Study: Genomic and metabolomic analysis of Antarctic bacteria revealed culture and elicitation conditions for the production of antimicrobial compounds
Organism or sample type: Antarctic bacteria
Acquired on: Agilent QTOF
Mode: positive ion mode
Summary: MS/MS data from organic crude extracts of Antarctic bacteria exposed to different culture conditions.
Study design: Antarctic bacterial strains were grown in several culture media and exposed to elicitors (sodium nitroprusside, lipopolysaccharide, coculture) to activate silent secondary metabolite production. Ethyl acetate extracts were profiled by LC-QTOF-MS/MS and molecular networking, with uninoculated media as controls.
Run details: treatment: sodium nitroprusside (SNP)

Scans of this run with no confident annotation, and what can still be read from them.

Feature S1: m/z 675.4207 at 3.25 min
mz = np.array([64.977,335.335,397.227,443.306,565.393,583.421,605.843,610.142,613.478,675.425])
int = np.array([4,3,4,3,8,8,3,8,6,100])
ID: Best ion formula, uncertain: C40H60NaO7+. A better scan would help confirm this.

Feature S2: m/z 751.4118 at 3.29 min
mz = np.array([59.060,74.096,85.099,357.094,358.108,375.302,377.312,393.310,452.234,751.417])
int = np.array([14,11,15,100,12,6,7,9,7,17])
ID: By mass alone: 74.096 C4H12N+, 59.060 C2H7N2+.

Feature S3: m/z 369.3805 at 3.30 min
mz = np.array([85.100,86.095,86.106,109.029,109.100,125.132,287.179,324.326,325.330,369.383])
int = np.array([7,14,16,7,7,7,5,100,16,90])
ann = ["C6H13+","C5H12N+","","","C8H13+","C9H17+","","C21H42NO+ (C2H7N lost)","","C23H49N2O+ (precursor)"]
ID: Likely Stearamidopropyl dimethylamine, CCCCCCCCCCCCCCCCCC(=O)NCCCN(C)C or a close isomer (C23H48N2O, [M+H]+). Class: Fatty Acyls.
Possible structures for C23H48N2O [M+H]+ (probability): Stearamidopropyl dimethylamine, CCCCCCCCCCCCCCCCCC(=O)NCCCN(C)C: 0.73; N-[3-(dimethylamino)propyl]-16-methylheptadecanamide, CC(C)CCCCCCCCCCCCCCC(=O)NCCCN(C)C: 0.03; none of these: 0.24
